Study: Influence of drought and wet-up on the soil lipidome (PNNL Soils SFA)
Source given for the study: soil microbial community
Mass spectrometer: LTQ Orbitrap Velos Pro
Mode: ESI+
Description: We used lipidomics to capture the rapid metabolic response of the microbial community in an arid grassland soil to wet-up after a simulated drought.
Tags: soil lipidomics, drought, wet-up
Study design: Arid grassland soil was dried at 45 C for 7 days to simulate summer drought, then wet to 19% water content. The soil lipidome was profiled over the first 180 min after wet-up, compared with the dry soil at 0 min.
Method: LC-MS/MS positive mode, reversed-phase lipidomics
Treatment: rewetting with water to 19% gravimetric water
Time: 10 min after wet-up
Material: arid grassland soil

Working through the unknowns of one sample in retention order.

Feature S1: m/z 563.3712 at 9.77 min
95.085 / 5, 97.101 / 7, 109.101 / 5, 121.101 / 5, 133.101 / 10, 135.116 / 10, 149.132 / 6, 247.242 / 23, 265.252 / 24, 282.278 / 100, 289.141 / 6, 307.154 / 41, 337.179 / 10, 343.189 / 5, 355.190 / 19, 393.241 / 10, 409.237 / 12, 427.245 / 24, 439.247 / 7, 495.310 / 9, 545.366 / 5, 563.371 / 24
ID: Ion formula probably C36H51O5+. Another ion of the same compound would help confirm this.
Annotated peaks: m/z 563.371 C36H51O5+ precursor; m/z 495.310 C31H43O5+ (C5H8 lost); m/z 439.247 C27H35O5+; m/z 427.245 C26H35O5+; m/z 409.237 C26H33O4+; m/z 393.241 C26H33O3+; m/z 355.190 C22H27O4+; m/z 343.189 C21H27O4+; m/z 337.179 C22H25O3+; m/z 307.154 C17H23O5+; m/z 289.141 C17H21O4+; m/z 265.252 C18H33O+; m/z 247.242 C18H31+; m/z 149.132 C11H17+; m/z 135.116 C10H15+; m/z 133.101 C10H13+; m/z 121.101 C9H13+; m/z 109.101 C8H13+; m/z 97.101 C7H13+; m/z 95.085 C7H11+

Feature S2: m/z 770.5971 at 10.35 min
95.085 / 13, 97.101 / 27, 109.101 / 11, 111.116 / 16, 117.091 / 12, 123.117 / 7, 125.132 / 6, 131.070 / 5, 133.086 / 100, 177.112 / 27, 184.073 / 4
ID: Small ions: 133.086 C6H13O3+, 125.132 C9H17+, 123.117 C9H15+, 117.091 C6H13O2+, 111.116 C8H15+, 109.101 C8H13+, 97.101 C7H13+, 95.085 C7H11+. No formula scored well. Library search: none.

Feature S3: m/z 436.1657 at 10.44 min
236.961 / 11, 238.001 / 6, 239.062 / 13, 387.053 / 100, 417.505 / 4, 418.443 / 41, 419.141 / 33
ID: Ion formula probably C24H23FN3O4+. Some main peaks are unassigned, so the spectrum may be mixed.

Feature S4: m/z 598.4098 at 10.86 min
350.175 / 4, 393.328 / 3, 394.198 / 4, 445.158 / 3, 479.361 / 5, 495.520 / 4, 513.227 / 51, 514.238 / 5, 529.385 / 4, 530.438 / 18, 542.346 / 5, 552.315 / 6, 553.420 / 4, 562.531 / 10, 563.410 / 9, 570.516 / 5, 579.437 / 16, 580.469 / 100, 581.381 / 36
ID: Ion formula probably C36H56NO6+. Another ion of the same compound would help confirm this. Some main peaks are unassigned, so the spectrum may be mixed.

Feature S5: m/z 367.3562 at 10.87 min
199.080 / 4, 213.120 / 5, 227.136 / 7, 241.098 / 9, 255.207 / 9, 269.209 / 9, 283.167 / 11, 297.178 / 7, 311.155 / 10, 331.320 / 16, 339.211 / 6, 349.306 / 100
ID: Ion formula probably C24H47O2+. Some main peaks are unassigned, so the spectrum may be mixed.

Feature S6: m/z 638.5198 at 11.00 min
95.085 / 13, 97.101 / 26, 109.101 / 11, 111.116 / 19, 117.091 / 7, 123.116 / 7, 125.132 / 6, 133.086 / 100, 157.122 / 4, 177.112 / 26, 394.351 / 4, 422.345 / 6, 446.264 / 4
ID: Tentatively CCCCCCCCC=CCCCCCCCCOCCOCCOCCOCCOCCOCCOCCOCCO or a related isomer (C34H68O9, [M+NH4]+).
Annotated peaks: m/z 422.345 C22H48NO6+; m/z 157.122 C9H17O2+; m/z 125.132 C9H17+; m/z 123.116 C9H15+; m/z 117.091 C6H13O2+; m/z 111.116 C8H15+; m/z 109.101 C8H13+; m/z 97.101 C7H13+; m/z 95.085 C7H11+
Ranked candidates for C34H68O9 [M+NH4]+: 52% CCCCCCCCC=CCCCCCCCCOCCOCCOCCOCCOCCOCCOCCOCCO; 14% CCCCCCCCC=CCCCCCCCCC(O)COCCOCCOCCOCCOCCOCCOCCO; 34% not listed

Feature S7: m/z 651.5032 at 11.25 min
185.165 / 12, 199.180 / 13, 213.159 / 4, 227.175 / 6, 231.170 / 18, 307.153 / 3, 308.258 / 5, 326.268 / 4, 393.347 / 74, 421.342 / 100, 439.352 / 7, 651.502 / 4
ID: Ion formula probably C36H67N4O6+.
Annotated peaks: m/z 651.502 C36H67N4O6+ precursor; m/z 439.352 C25H47N2O4+; m/z 421.342 C25H45N2O3+; m/z 393.347 C24H45N2O2+; m/z 308.258 C19H34NO2+; m/z 231.170 C11H23N2O3+; m/z 227.175 C12H23N2O2+; m/z 213.159 C11H21N2O2+; m/z 199.180 C11H23N2O+; m/z 185.165 C10H21N2O+

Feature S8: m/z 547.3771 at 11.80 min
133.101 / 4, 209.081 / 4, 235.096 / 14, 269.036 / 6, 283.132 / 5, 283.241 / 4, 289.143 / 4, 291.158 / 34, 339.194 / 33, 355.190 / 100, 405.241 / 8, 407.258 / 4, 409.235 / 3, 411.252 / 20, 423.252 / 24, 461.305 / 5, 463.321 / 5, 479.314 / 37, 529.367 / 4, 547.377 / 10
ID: Ion formula probably C36H51O4+. Another ion of the same compound would help confirm this.
Annotated peaks: m/z 547.377 C36H51O4+ precursor; m/z 529.367 C36H49O3+ (H2O lost); m/z 479.314 C31H43O4+ (C5H8 lost); m/z 463.321 C31H43O3+ (C5H8O lost); m/z 461.305 C31H41O3+ (C5H10O lost); m/z 423.252 C27H35O4+; m/z 411.252 C26H35O4+; m/z 405.241 C27H33O3+; m/z 355.190 C22H27O4+; m/z 339.194 C22H27O3+; m/z 291.158 C17H23O4+; m/z 289.143 C17H21O4+; m/z 283.241 C21H31+; m/z 283.132 C18H19O3+; m/z 235.096 C13H15O4+

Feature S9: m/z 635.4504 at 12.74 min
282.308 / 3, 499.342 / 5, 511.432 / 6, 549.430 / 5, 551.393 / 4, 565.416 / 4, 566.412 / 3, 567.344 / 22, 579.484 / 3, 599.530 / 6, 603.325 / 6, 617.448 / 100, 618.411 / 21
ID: Ion formula probably C37H63O8+.

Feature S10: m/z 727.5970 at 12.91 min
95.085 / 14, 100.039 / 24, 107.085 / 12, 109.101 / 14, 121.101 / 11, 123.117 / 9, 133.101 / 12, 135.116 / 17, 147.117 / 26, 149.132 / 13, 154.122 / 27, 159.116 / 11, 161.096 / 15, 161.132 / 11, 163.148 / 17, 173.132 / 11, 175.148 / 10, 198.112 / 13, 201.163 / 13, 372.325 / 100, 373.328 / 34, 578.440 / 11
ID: Small ions: 173.132 C13H17+, 163.148 C12H19+, 161.132 C12H17+, 159.116 C12H15+, 154.122 C9H16NO+, 149.132 C11H17+, 147.117 C11H15+, 135.116 C10H15+, 133.101 C10H13+, 123.117 C9H15+, 121.101 C9H13+, 109.101 C8H13+, 107.085 C8H11+, 100.039 C4H6NO2+, 95.085 C7H11+. No formula scored well. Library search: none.

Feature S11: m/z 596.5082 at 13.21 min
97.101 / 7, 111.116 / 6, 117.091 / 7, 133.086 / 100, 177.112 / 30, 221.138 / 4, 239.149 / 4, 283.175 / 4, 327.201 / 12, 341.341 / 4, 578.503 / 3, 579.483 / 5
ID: Tentatively CCCCCCCCCCCCCCCCCCOCCOCCOCCOCCOCCOCCOCCO or a related isomer (C32H66O8, [M+NH4]+). Class: Organooxygen compounds.
Annotated peaks: m/z 579.483 C32H67O8+ (NH3 lost); m/z 327.201 C14H31O8+; m/z 283.175 C12H27O7+; m/z 117.091 C6H13O2+; m/z 111.116 C8H15+; m/z 97.101 C7H13+
Ranked candidates for C32H66O8 [M+NH4]+: 67% CCCCCCCCCCCCCCCCCCOCCOCCOCCOCCOCCOCCOCCO; 33% not listed

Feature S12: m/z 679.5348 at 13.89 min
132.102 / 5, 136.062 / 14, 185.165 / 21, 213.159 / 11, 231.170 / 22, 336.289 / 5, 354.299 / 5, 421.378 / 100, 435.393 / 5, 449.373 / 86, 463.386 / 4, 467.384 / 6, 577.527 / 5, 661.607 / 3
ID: Small ions: 136.062 C5H6N5+. Ranked ion formulas (unconfirmed): C36H76N2O7P+ (86% of fragment height). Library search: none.

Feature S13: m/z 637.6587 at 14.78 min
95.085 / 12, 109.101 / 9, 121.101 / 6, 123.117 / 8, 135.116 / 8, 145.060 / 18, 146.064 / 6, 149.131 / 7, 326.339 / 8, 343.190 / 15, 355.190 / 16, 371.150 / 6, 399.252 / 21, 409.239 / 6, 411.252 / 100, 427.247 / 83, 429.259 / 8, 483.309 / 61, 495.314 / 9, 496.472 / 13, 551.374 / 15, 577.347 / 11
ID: Small ions: 145.060 C5H9N2O3+, 135.116 C10H15+, 123.117 C9H15+, 121.101 C9H13+, 109.101 C8H13+, 95.085 C7H11+. No formula scored well. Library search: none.

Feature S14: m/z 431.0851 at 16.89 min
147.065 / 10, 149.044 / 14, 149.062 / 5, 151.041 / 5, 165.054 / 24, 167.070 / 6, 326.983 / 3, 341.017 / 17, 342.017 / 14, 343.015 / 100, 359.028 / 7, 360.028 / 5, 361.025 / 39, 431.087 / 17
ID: Likely metal adduct ion.

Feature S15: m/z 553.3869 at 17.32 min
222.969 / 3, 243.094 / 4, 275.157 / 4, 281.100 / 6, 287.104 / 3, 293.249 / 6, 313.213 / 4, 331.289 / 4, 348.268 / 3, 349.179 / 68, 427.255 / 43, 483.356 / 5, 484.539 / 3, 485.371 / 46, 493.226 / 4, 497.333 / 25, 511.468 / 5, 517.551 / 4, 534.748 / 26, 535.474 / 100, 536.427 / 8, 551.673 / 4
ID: Ion formula probably C35H53O5+. This scan alone may not settle the call. Some main peaks are unassigned, so the spectrum may be mixed.

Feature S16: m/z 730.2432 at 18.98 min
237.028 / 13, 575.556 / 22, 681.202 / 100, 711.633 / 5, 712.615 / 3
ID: Ranked ion formulas (unconfirmed): C34H40N3O15+ (54% of fragment height). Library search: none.

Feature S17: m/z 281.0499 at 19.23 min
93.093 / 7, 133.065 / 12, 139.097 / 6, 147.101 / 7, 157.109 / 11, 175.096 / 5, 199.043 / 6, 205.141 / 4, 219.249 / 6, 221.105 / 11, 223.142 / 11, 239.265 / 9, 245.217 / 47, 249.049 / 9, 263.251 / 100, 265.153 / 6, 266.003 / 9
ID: No formula scored well. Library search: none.

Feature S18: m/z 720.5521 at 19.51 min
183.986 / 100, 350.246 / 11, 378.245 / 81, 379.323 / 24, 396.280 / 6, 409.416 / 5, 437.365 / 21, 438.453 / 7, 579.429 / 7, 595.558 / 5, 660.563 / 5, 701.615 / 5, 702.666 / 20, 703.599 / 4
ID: The ion is C39H79NO8P+. This scan alone may not settle the call.

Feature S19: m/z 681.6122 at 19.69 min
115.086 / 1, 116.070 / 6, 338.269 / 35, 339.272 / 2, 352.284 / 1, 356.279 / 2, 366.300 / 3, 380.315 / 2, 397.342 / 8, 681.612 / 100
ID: Ion formula probably C41H81N2O5+.
Annotated peaks: m/z 681.612 C41H81N2O5+ precursor; m/z 397.342 C23H45N2O3+; m/z 380.315 C23H42NO3+; m/z 366.300 C22H40NO3+; m/z 356.279 C20H38NO4+; m/z 338.269 C20H36NO3+; m/z 116.070 C5H10NO2+
Ranked candidates for C41H80N2O5 [M+H]+: 24% CCCCCCCCCCCCCCCCCC(=O)OC(CCCCCCCCC)CCCCCCCC(=O)NC(CCCN)C(=O)O; 11% CCCCCCCCCCCCCCCCCC(=O)OC(CCCCCCCCCCCCCCC)CC(=O)NC(CCCN)C(=O)O; 6% 5-amino-2-(9-hexadecanoyloxyicosanoylamino)pentanoic acid, CCCCCCCCCCCCCCCC(=O)OC(CCCCCCCCCCC)CCCCCCCC(=O)NC(CCCN)C(=O)O; 59% not listed

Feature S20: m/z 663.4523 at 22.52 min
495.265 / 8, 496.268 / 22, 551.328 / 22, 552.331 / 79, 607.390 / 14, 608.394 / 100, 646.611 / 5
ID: C42H64O4P+; most likely C42H63O4P as [M+H]+. No structure assigned.

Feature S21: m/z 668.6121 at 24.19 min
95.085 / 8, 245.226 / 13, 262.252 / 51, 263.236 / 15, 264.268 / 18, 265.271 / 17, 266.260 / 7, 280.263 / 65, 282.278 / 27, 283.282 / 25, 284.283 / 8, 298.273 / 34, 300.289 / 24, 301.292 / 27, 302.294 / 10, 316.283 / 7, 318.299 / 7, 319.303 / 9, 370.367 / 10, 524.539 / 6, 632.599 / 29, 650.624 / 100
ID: Ion formula probably C41H82NO5+.
Annotated peaks: m/z 524.539 C34H70NO2+; m/z 370.367 C23H48NO2+; m/z 318.299 C18H40NO3+; m/z 316.283 C18H38NO3+; m/z 300.289 C18H38NO2+; m/z 298.273 C18H36NO2+; m/z 282.278 C18H36NO+; m/z 280.263 C18H34NO+; m/z 264.268 C18H34N+; m/z 263.236 C18H31O+; m/z 262.252 C18H32N+; m/z 245.226 C18H29+; m/z 95.085 C7H11+

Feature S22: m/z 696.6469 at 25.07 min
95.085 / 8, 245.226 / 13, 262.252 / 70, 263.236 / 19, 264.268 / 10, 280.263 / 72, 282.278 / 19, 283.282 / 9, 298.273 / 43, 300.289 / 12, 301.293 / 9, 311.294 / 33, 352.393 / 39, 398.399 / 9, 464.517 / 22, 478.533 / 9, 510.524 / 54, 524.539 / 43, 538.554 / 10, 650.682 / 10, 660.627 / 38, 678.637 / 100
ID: C43H86NO5+; most likely C43H85NO5 as [M+H]+. No structure assigned.
Annotated peaks: m/z 678.637 C43H84NO4+ (H2O lost); m/z 660.627 C43H82NO3+ (2 H2O lost); m/z 538.554 C35H72NO2+; m/z 524.539 C34H70NO2+; m/z 510.524 C33H68NO2+; m/z 478.533 C33H68N+; m/z 464.517 C32H66N+; m/z 398.399 C25H52NO2+; m/z 352.393 C24H50N+; m/z 311.294 C20H39O2+; m/z 300.289 C18H38NO2+; m/z 298.273 C18H36NO2+; m/z 282.278 C18H36NO+; m/z 280.263 C18H34NO+; m/z 264.268 C18H34N+; m/z 263.236 C18H31O+; m/z 262.252 C18H32N+; m/z 245.226 C18H29+; m/z 95.085 C7H11+
